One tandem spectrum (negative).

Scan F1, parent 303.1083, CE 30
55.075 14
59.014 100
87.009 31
Composition C13H19O8-; not identified further. This scan alone may not settle the call. The spectrum may be mixed. It comes off at 439 s.
Peaks:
- 87.009: C3H3O3-
- 59.014: C2H3O2-

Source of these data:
MS platform: Thermo Orbitrap ID-X Tribrid
Study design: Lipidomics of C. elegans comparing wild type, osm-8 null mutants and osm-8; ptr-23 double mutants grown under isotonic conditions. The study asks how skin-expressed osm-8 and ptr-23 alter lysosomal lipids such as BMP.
Method: negative mode lipidomics, C18
Run type: pooled QC
This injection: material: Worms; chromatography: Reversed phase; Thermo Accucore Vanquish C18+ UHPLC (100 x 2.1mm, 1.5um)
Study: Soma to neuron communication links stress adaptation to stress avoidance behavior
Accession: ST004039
